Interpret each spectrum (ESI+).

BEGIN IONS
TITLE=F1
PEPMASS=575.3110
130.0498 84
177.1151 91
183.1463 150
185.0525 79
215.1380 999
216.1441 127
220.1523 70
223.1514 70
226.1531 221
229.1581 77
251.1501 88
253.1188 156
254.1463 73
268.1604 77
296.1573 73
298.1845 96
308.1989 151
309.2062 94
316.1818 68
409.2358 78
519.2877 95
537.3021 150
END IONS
Small ions: 130.0498 C5H8NO3+. RT 468 s.

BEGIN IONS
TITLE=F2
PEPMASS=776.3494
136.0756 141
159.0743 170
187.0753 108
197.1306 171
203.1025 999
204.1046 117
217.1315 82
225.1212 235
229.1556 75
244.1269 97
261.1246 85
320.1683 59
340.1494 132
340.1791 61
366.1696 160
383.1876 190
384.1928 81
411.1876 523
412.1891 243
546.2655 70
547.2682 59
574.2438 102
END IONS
Ion C35H50N7O13+, likely [M+H]+ of C35H49N7O13; structure open. A better scan would help confirm this. RT 471 s.
Fragment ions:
- 366.1696 C22H24NO4+
- 340.1494 C15H22N3O6+
- 320.1683 C10H22N7O5+
- 261.1246 C14H17N2O3+
- 229.1556 C11H21N2O3+
- 203.1025 C8H15N2O4+
- 187.0753 C12H11O2+
- 136.0756 C8H10NO+

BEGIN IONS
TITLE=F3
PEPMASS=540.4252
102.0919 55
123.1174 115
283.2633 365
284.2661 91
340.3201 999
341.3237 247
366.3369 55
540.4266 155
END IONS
Ion C31H58NO6+, likely [M+H]+ of C31H57NO6; structure open. Class: Fatty Acyls. RT 476 s.
Fragment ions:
- 540.4266 precursor
- 366.3369 C23H44NO2+
- 340.3201 C21H42NO2+
- 283.2633 C18H35O2+
- 123.1174 C9H15+
- 102.0919 C5H12NO+
Possible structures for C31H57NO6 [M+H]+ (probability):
- CCCCCCCCCCCCCCCC(=O)OCCN1C(C)(C)CC(OC(=O)CCC(=O)O)CC1(C)C (in silico), p=23%
- something else, p=77%

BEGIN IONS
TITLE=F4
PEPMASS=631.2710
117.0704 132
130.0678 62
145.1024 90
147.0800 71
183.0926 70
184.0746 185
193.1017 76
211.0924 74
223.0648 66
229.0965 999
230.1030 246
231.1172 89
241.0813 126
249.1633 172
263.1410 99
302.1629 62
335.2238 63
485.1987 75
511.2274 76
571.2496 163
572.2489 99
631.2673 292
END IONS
Losses from the precursor: C2H4O2 to 571.2496. Small ions: 117.0704 C9H9+. RT 481 s.

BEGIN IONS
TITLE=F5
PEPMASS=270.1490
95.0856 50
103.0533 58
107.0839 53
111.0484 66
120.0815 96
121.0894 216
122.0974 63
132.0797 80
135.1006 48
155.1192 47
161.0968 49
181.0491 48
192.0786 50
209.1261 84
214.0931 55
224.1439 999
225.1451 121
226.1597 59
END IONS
Ion C17H20NO2+, likely [M+H]+ of C17H19NO2; structure open. Class: Carboxylic acids and derivatives. A better scan would help confirm this. RT 487 s.
Fragment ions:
- 226.1597 C16H20N+ (CO2 lost)
- 224.1439 C16H18N+ (CH2O2 lost)
- 161.0968 C11H13O+
- 122.0974 C8H12N+
- 121.0894 C8H11N+•
- 120.0815 C8H10N+
- 103.0533 C8H7+
- 95.0856 C7H11+
Possible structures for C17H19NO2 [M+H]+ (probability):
- Cc1cc(C)cc(NC(Cc2ccccc2)C(=O)O)c1 (in silico), p=8%
- 2-(3,4-dimethylanilino)-3-phenylpropanoic acid, Cc1ccc(NC(Cc2ccccc2)C(=O)O)cc1C, p=8%
- 2-(2,6-dimethylanilino)-3-phenylpropanoic acid, Cc1cccc(C)c1NC(Cc1ccccc1)C(=O)O, p=7%
- something else, p=77%

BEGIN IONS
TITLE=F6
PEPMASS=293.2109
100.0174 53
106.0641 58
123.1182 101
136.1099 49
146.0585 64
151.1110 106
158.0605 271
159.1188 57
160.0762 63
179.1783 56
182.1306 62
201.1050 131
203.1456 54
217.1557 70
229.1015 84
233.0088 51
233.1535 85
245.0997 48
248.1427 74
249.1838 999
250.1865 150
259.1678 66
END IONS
Best ion formula, uncertain: C18H29O3+. RT 487 s.
Fragment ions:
- 249.1838 C16H25O2+ (C2H4O lost)
- 233.1535 C15H21O2+ (C3H8O lost)
- 151.1110 C10H15O+

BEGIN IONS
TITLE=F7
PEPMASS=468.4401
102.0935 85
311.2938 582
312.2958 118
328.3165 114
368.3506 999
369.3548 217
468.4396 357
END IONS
Composition C29H58NO3+; not identified further. A better scan would help confirm this. RT 493 s.

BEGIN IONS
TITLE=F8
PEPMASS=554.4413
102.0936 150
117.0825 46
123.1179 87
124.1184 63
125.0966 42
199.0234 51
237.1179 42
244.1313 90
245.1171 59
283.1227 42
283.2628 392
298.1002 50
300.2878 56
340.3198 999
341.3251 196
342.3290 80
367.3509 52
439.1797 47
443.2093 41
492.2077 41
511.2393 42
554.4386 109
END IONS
Formula candidates: C32H60NO6+, score 0.52. Under C32H60NO6+: fragments: 340.3198 C21H42NO2+, 283.2628 C18H35O2+, 245.1171 C15H17O3+, 199.0234 C8H7O6+, 125.0966 C8H13O+, 123.1179 C9H15+. RT 498 s.

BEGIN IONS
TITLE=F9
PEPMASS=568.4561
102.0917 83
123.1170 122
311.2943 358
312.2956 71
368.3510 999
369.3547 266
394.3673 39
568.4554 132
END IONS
Ion C33H62NO6+, likely [M+H]+ of C33H61NO6; structure open. RT 505 s.
Fragment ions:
- 568.4554 precursor
- 368.3510 C23H46NO2+
- 311.2943 C20H39O2+
- 123.1170 C9H15+
- 102.0917 C5H12NO+
Possible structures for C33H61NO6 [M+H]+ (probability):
- CCCCCCCCCCCCCCCCCC(=O)OCCN1C(C)(C)CC(OC(=O)CCC(=O)O)CC1(C)C (in silico), p=21%
- something else, p=79%

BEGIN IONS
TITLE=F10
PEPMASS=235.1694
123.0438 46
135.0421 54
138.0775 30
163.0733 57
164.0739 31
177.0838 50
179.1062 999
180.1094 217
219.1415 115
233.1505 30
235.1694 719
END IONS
Tentatively 3,5-Ditert-butyl-4-hydroxybenzaldehyde, CC(C)(C)c1cc(C=O)cc(C(C)(C)C)c1O (C15H22O2, [M+H]+). A better scan would help confirm this. RT 506 s.
Fragment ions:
- 235.1694 precursor
- 179.1062 C11H15O2+ (C4H8 lost)
- 123.0438 C7H7O2+
Possible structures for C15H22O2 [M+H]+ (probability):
- 3,5-Ditert-butyl-4-hydroxybenzaldehyde, CC(C)(C)c1cc(C=O)cc(C(C)(C)C)c1O, p=68%
- 3,5-Di-tert-butylsalicylaldehyde, CC(C)(C)c1cc(C=O)c(O)c(C(C)(C)C)c1, p=17%
- something else, p=15%

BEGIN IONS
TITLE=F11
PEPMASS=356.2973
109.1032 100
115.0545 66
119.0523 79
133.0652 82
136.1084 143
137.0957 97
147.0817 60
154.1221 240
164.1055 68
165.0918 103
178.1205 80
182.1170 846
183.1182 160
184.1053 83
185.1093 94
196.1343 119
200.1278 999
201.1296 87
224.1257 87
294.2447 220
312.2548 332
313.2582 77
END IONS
Small ions: 115.0545 C9H7+. RT 507 s.

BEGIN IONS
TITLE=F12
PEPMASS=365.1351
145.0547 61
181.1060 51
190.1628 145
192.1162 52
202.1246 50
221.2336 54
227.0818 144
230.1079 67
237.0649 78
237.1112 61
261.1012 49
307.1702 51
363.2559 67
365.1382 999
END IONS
Composition C20H22NaO5+; not identified further. Another ion of the same compound would help confirm this. RT 510 s.

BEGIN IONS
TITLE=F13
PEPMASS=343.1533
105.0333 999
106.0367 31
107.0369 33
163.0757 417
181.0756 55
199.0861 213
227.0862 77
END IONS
Tentatively Di(propylene glycol) dibenzoate, CC(COCC(C)OC(=O)c1ccccc1)OC(=O)c1ccccc1 (C20H22O5, [M+H]+). Class: Benzene and substituted derivatives. RT 512 s.
Fragment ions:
- 227.0862 C18H11+
- 163.0757 C10H11O2+
- 105.0333 C7H5O+
Possible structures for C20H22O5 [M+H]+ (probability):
- Di(propylene glycol) dibenzoate, CC(COCC(C)OC(=O)c1ccccc1)OC(=O)c1ccccc1, p=51%
- 2-(2-benzoyloxypropoxy)propyl benzoate, CC(COC(=O)c1ccccc1)OCC(C)OC(=O)c1ccccc1, p=11%
- 3-(3-benzoyloxypropoxy)propyl benzoate, O=C(OCCCOCCCOC(=O)c1ccccc1)c1ccccc1, p=7%
- 2-(1-benzoyloxypropan-2-yloxy)propyl benzoate, CC(COC(=O)c1ccccc1)OC(C)COC(=O)c1ccccc1, p=6%
- something else, p=25%

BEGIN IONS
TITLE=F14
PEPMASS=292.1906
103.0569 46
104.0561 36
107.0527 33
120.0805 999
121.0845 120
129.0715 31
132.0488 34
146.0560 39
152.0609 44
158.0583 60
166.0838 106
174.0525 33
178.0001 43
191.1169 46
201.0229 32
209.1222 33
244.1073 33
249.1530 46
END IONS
Ion C17H26NO3+, likely [M+H]+ of C17H25NO3; structure open. Class: Carboxylic acids and derivatives. A better scan would help confirm this. RT 514 s.
Fragment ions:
- 120.0805 C8H10N+
Possible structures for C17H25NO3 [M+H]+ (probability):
- Phe-C8:0, CCCCCCCC(=O)NC(Cc1ccccc1)C(=O)O, p=30%
- something else, p=70%

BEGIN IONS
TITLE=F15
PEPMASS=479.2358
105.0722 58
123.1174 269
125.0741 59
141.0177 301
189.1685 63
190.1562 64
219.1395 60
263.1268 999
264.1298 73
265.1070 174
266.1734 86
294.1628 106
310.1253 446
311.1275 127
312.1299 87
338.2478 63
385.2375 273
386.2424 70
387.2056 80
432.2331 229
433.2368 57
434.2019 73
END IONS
Ion C22H36N2NaO8+, likely [M+Na]+ of C22H36N2O8; structure open. RT 525 s.
Fragment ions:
- 310.1253 C13H21NNaO6+
- 294.1628 C20H22O2+•
- 266.1734 C13H25NNaO3+
- 265.1070 C14H17O5+
- 263.1268 C15H19O4+
- 190.1562 C11H21NNa+
- 141.0177 C6H5O4+
- 123.1174 C9H15+

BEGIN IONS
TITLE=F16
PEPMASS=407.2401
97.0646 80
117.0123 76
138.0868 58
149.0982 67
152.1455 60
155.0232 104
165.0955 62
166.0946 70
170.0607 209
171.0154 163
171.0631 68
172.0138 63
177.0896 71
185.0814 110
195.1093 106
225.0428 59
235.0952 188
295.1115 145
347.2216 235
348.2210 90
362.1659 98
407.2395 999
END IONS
Best ion formula, uncertain: C21H36NaO6+. RT 525 s.

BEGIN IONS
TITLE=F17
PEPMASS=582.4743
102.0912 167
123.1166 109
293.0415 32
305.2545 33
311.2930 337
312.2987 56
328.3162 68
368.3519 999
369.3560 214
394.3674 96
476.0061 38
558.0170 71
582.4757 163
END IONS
Formula candidates: C34H64NO6+, score 0.22. Small ions: 123.1166 C9H15+. RT 526 s.

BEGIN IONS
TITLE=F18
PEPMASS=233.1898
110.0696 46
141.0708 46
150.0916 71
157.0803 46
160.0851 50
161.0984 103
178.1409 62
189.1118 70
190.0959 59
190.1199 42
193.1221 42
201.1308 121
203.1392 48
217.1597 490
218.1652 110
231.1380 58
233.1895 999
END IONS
Best ion formula, uncertain: C16H25O+. RT 533 s.

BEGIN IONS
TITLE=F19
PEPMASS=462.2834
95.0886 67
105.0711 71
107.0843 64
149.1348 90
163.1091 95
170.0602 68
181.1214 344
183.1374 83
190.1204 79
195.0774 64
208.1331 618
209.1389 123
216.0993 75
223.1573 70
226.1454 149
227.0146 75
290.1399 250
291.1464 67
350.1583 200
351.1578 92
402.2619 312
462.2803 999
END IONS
Best ion formula, uncertain: C24H41NNaO6+. RT 534 s.
Fragment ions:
- 462.2803 precursor
- 402.2619 C22H37NNaO4+ (C2H4O2 lost)
- 350.1583 C16H25NNaO6+
- 223.1573 C13H21NO2+•
- 216.0993 C11H15NNaO2+
- 208.1331 C12H18NO2+
- 190.1204 C10H17NNaO+
- 183.1374 C11H19O2+
- 181.1214 C11H17O2+
- 170.0602 C11H8NO+
- 163.1091 C9H16NaO+

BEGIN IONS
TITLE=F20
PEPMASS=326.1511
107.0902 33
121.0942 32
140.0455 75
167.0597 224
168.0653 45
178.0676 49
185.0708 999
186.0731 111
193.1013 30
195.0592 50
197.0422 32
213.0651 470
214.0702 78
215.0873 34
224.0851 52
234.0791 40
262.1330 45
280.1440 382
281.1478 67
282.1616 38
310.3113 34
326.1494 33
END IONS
Tentatively CC(C)CC(NC(=O)c1cc2c(cn1)[nH]c1ccccc12)C(=O)O or a related isomer (C18H19N3O3, [M+H]+). Class: Carboxylic acids and derivatives. RT 535 s.
Fragment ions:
- 326.1494 precursor
- 280.1440 C17H18N3O+ (CH2O2 lost)
- 262.1330 C17H16N3+ (CH2O2 + H2O lost)
- 213.0651 C12H9N2O2+
- 185.0708 C11H9N2O+
- 167.0597 C11H7N2+
- 140.0455 C5H6N3O2+
Possible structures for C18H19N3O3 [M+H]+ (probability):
- CC(C)CC(NC(=O)c1cc2c(cn1)[nH]c1ccccc12)C(=O)O, p=51%
- CCC(C)C(NC(=O)c1cc2c(cn1)[nH]c1ccccc12)C(=O)O, p=7%
- something else, p=42%

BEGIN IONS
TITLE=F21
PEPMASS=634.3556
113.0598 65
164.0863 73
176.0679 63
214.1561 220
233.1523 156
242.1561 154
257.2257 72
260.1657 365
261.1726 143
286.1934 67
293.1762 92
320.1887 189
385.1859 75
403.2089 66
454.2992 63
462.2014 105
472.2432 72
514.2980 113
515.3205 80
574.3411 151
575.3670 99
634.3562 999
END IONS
Best ion formula, uncertain: C30H48N7O8+. The call may need more than this one scan. RT 537 s.
Fragment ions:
- 634.3562 precursor
- 514.2980 C22H40N7O7+
- 472.2432 C25H34N3O6+
- 462.2014 C23H30N2O8+•
- 454.2992 C17H40N7O7+
- 320.1887 C21H24N2O+•
- 286.1934 C19H26O2+•
- 261.1726 C16H23NO2+•
- 260.1657 C16H22NO2+
- 257.2257 C19H29+
- 233.1523 C13H19N3O+•
- 113.0598 C6H9O2+

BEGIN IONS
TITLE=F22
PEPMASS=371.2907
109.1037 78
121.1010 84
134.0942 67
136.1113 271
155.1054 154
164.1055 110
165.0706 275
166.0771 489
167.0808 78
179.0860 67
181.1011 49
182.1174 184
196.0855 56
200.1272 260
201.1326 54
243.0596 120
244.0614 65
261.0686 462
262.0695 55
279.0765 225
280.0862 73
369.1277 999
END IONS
Best ion formula, uncertain: C20H39N2O4+. Another ion of the same compound would help confirm this. RT 540 s.

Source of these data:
Sample origin: Cutibacterium acnes
MS platform: maXis
Run details: extract: methanol-water (4:1); treatment: monoculture; method: C18 reversed phase, maXis Q-TOF, ESI positive; material: culture XAD16 extract; strain: KPA171202; setting: anaerobic; medium: BHI with XAD16
Project: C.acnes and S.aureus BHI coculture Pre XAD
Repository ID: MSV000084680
